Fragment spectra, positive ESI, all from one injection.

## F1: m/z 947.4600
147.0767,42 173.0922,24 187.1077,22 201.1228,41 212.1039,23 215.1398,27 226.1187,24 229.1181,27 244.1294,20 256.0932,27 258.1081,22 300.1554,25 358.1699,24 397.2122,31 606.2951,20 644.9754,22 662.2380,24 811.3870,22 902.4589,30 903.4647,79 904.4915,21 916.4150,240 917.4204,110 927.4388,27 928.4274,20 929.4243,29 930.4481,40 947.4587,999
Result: Fragments with one fitting formula: 173.0922 C7H13N2O3+, 147.0767 C5H11N2O3+. Eluted at 7.6 min.

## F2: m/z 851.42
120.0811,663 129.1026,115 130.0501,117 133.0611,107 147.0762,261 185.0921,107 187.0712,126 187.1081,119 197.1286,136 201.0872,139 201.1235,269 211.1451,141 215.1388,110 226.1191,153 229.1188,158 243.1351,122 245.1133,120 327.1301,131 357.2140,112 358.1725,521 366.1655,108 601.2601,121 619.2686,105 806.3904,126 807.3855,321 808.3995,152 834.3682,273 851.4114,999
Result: Fragments with one fitting formula: 147.0762 C5H11N2O3+, 130.0501 C5H8NO3+, 129.1026 C6H13N2O+. Eluted at 7.6 min.

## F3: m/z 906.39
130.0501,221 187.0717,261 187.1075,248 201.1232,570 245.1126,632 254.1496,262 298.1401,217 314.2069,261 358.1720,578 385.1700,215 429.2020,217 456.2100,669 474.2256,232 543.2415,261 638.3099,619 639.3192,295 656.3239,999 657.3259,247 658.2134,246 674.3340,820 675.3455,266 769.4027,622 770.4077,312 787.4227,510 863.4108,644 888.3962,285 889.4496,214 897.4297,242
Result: Fragments with one fitting formula: 130.0501 C5H8NO3+. Eluted at 7.6 min.

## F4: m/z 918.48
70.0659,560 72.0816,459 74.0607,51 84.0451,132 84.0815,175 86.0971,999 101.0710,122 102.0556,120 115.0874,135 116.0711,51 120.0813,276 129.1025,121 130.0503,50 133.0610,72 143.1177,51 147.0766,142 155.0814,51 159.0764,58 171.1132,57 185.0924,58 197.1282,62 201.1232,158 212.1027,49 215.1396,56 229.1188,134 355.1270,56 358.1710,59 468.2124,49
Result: Fragments with one fitting formula: 171.1132 C8H15N2O2+, 159.0764 C6H11N2O3+, 147.0766 C5H11N2O3+, 130.0503 C5H8NO3+, 129.1025 C6H13N2O+, 116.0711 C5H10NO2+, 115.0874 C5H11N2O+, 102.0556 C4H8NO2+, 101.0710 C4H9N2O+, 86.0971 C5H12N+, 84.0815 C5H10N+, 84.0451 C4H6NO+, 74.0607 C3H8NO+, 72.0816 C4H10N+, 70.0659 C4H8N+. Often a marker: 86.0971 (leucine or isoleucine immonium), 84.0815 (lysine or pipecolate immonium), 70.0659 (proline immonium); isomers are possible. Eluted at 7.6 min.

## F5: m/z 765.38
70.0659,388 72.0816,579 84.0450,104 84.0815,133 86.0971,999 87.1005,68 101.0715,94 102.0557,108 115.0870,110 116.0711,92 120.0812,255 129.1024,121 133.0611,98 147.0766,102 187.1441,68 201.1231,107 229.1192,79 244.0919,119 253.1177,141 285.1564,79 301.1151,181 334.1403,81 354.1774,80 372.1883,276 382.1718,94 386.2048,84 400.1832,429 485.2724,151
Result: Fragments with one fitting formula: 147.0766 C5H11N2O3+, 129.1024 C6H13N2O+, 116.0711 C5H10NO2+, 115.0870 C5H11N2O+, 102.0557 C4H8NO2+, 101.0715 C4H9N2O+, 86.0971 C5H12N+, 84.0815 C5H10N+, 84.0450 C4H6NO+, 72.0816 C4H10N+, 70.0659 C4H8N+. Often a marker: 86.0971 (leucine or isoleucine immonium), 70.0659 (proline immonium); isomers are possible. Eluted at 7.6 min.

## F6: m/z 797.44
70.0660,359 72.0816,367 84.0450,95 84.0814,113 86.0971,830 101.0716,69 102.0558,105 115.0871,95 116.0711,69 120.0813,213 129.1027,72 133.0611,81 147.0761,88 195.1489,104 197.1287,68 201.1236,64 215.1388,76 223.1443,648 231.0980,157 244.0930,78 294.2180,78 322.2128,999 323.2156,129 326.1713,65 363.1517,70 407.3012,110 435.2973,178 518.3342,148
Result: Fragments with one fitting formula: 147.0761 C5H11N2O3+, 129.1027 C6H13N2O+, 116.0711 C5H10NO2+, 115.0871 C5H11N2O+, 102.0558 C4H8NO2+, 101.0716 C4H9N2O+, 86.0971 C5H12N+, 84.0814 C5H10N+, 84.0450 C4H6NO+, 72.0816 C4H10N+, 70.0660 C4H8N+. Often a marker: 86.0971 (leucine or isoleucine immonium), 70.0660 (proline immonium); isomers are possible. Eluted at 7.6 min.

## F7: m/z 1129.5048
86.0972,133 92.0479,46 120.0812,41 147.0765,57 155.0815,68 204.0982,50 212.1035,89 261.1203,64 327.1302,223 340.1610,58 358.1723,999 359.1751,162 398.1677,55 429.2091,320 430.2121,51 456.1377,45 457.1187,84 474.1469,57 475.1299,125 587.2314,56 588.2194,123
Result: Fragments with one fitting formula: 147.0765 C5H11N2O3+, 86.0972 C5H12N+. Eluted at 7.6 min.

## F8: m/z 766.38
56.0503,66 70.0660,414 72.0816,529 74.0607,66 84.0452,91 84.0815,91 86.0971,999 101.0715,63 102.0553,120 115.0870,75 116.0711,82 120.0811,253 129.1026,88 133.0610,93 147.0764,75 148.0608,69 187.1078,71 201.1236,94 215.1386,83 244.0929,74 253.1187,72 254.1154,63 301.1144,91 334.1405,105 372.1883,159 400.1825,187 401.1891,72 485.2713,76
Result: Fragments with one fitting formula: 147.0764 C5H11N2O3+, 129.1026 C6H13N2O+, 116.0711 C5H10NO2+, 115.0870 C5H11N2O+, 102.0553 C4H8NO2+, 101.0715 C4H9N2O+, 86.0971 C5H12N+, 84.0815 C5H10N+, 84.0452 C4H6NO+, 74.0607 C3H8NO+, 72.0816 C4H10N+, 70.0660 C4H8N+, 56.0503 C3H6N+. Often a marker: 86.0971 (leucine or isoleucine immonium), 70.0660 (proline immonium); isomers are possible. Eluted at 7.6 min.

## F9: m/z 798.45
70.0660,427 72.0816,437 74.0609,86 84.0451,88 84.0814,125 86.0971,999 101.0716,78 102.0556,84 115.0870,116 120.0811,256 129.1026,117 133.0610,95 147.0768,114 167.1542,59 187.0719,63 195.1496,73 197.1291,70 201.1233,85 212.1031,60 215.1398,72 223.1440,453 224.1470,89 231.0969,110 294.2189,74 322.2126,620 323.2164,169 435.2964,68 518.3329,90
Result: Fragments with one fitting formula: 167.1542 C10H19N2+, 147.0768 C5H11N2O3+, 129.1026 C6H13N2O+, 115.0870 C5H11N2O+, 102.0556 C4H8NO2+, 101.0716 C4H9N2O+, 86.0971 C5H12N+, 84.0814 C5H10N+, 84.0451 C4H6NO+, 74.0609 C3H8NO+, 72.0816 C4H10N+, 70.0660 C4H8N+. Often a marker: 86.0971 (leucine or isoleucine immonium), 70.0660 (proline immonium); isomers are possible. Eluted at 7.6 min.

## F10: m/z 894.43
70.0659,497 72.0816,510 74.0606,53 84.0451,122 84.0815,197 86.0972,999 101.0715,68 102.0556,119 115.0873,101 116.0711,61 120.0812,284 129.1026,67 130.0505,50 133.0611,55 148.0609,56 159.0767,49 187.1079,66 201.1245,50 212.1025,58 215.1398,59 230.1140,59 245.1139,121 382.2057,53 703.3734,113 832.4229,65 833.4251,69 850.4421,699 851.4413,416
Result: Fragments with one fitting formula: 129.1026 C6H13N2O+, 116.0711 C5H10NO2+, 115.0873 C5H11N2O+, 102.0556 C4H8NO2+, 101.0715 C4H9N2O+, 86.0972 C5H12N+, 84.0815 C5H10N+, 84.0451 C4H6NO+, 74.0606 C3H8NO+, 72.0816 C4H10N+, 70.0659 C4H8N+. Often a marker: 86.0972 (leucine or isoleucine immonium), 84.0815 (lysine or pipecolate immonium), 70.0659 (proline immonium); isomers are possible. Eluted at 7.6 min.

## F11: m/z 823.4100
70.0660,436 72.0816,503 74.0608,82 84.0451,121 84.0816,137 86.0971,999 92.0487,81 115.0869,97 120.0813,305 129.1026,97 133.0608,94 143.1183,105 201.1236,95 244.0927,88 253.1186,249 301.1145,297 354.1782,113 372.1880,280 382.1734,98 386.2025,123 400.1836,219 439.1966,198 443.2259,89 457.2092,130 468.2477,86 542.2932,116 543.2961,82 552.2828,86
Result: Fragments with one fitting formula: 143.1183 C7H15N2O+, 129.1026 C6H13N2O+, 115.0869 C5H11N2O+, 86.0971 C5H12N+, 84.0816 C5H10N+, 84.0451 C4H6NO+, 74.0608 C3H8NO+, 72.0816 C4H10N+, 70.0660 C4H8N+. Often a marker: 86.0971 (leucine or isoleucine immonium), 70.0660 (proline immonium); isomers are possible. Eluted at 7.6 min.

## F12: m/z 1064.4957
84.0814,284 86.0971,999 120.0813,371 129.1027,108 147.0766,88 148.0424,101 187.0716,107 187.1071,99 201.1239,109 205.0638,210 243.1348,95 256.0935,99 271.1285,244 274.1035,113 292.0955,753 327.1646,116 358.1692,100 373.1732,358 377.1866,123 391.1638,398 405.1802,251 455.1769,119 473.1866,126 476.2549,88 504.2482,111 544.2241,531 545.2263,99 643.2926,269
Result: Fragments with one fitting formula: 147.0766 C5H11N2O3+, 129.1027 C6H13N2O+, 86.0971 C5H12N+, 84.0814 C5H10N+. Often a marker: 86.0971 (leucine or isoleucine immonium), 84.0814 (lysine or pipecolate immonium); isomers are possible. Eluted at 7.6 min.

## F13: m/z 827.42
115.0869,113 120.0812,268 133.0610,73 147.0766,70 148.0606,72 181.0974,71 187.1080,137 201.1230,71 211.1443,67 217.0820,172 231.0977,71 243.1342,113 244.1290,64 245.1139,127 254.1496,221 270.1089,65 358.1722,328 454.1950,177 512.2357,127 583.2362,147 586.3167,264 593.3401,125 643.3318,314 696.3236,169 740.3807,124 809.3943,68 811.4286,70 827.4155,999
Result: Fragments with one fitting formula: 147.0766 C5H11N2O3+, 115.0869 C5H11N2O+. Eluted at 7.6 min.

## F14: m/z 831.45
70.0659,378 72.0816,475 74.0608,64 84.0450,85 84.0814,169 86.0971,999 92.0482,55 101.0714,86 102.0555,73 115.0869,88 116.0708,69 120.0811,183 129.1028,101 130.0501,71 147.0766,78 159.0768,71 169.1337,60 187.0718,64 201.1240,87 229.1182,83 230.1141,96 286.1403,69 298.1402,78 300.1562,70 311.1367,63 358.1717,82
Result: Fragments with one fitting formula: 159.0768 C6H11N2O3+, 147.0766 C5H11N2O3+, 130.0501 C5H8NO3+, 129.1028 C6H13N2O+, 116.0708 C5H10NO2+, 115.0869 C5H11N2O+, 102.0555 C4H8NO2+, 101.0714 C4H9N2O+, 86.0971 C5H12N+, 84.0814 C5H10N+, 84.0450 C4H6NO+, 74.0608 C3H8NO+, 72.0816 C4H10N+, 70.0659 C4H8N+. Often a marker: 86.0971 (leucine or isoleucine immonium), 84.0814 (lysine or pipecolate immonium), 70.0659 (proline immonium); isomers are possible. Eluted at 7.6 min.

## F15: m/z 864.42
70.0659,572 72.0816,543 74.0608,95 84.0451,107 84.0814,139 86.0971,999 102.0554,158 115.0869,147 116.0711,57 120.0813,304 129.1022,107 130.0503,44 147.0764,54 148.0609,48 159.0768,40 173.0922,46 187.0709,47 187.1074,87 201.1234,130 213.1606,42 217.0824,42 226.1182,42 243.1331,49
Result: Fragments with one fitting formula: 147.0764 C5H11N2O3+, 116.0711 C5H10NO2+, 115.0869 C5H11N2O+, 102.0554 C4H8NO2+, 86.0971 C5H12N+, 84.0814 C5H10N+, 84.0451 C4H6NO+, 74.0608 C3H8NO+, 72.0816 C4H10N+, 70.0659 C4H8N+. Often a marker: 86.0971 (leucine or isoleucine immonium), 70.0659 (proline immonium); isomers are possible. Eluted at 7.6 min.

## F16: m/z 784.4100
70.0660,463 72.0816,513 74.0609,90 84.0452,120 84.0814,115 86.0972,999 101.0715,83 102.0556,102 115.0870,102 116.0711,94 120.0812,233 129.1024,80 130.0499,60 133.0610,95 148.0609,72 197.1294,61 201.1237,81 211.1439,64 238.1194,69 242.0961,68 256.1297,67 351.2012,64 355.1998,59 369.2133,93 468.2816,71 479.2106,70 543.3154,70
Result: Fragments with one fitting formula: 130.0499 C5H8NO3+, 116.0711 C5H10NO2+, 115.0870 C5H11N2O+, 102.0556 C4H8NO2+, 101.0715 C4H9N2O+, 86.0972 C5H12N+, 84.0814 C5H10N+, 84.0452 C4H6NO+, 74.0609 C3H8NO+, 72.0816 C4H10N+, 70.0660 C4H8N+. Often a marker: 86.0972 (leucine or isoleucine immonium), 70.0660 (proline immonium); isomers are possible. Eluted at 7.6 min.

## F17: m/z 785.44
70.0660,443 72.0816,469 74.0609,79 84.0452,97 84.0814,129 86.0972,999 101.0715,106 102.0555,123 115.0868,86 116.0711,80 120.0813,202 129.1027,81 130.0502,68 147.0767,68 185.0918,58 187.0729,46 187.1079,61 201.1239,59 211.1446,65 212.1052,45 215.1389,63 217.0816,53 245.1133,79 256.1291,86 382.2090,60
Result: Fragments with one fitting formula: 147.0767 C5H11N2O3+, 130.0502 C5H8NO3+, 129.1027 C6H13N2O+, 116.0711 C5H10NO2+, 115.0868 C5H11N2O+, 102.0555 C4H8NO2+, 101.0715 C4H9N2O+, 86.0972 C5H12N+, 84.0814 C5H10N+, 84.0452 C4H6NO+, 74.0609 C3H8NO+, 72.0816 C4H10N+, 70.0660 C4H8N+. Often a marker: 86.0972 (leucine or isoleucine immonium), 70.0660 (proline immonium); isomers are possible. Eluted at 7.7 min.

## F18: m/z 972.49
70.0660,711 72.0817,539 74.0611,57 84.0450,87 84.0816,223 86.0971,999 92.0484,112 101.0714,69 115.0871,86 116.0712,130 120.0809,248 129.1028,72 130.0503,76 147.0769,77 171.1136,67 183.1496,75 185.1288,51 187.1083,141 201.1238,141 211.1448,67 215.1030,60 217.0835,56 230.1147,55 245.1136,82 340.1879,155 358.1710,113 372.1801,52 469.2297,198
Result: Fragments with one fitting formula: 171.1136 C8H15N2O2+, 147.0769 C5H11N2O3+, 130.0503 C5H8NO3+, 129.1028 C6H13N2O+, 116.0712 C5H10NO2+, 115.0871 C5H11N2O+, 101.0714 C4H9N2O+, 86.0971 C5H12N+, 84.0816 C5H10N+, 84.0450 C4H6NO+, 72.0817 C4H10N+, 70.0660 C4H8N+. Often a marker: 86.0971 (leucine or isoleucine immonium), 84.0816 (lysine or pipecolate immonium), 70.0660 (proline immonium); isomers are possible. Eluted at 7.7 min.

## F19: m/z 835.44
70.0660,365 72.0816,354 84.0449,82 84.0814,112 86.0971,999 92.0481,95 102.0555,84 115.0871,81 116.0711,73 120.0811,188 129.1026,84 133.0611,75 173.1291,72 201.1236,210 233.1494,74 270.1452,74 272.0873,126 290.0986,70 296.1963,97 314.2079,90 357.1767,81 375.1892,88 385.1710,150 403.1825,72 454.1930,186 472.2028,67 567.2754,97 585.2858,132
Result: Fragments with one fitting formula: 173.1291 C8H17N2O2+, 129.1026 C6H13N2O+, 116.0711 C5H10NO2+, 115.0871 C5H11N2O+, 102.0555 C4H8NO2+, 86.0971 C5H12N+, 84.0814 C5H10N+, 84.0449 C4H6NO+, 72.0816 C4H10N+, 70.0660 C4H8N+. Often a marker: 86.0971 (leucine or isoleucine immonium), 70.0660 (proline immonium); isomers are possible. Eluted at 7.7 min.

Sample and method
Sample origin: Nostoc punctiforme
Mass spectrometer: Q Exactive
Preparation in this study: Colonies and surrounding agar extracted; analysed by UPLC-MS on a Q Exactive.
Sample: genotype: wild type; strain: ATCC 29133 (PCC 73102)
Study: Nostoc punctiforme ATCC 29133
Repository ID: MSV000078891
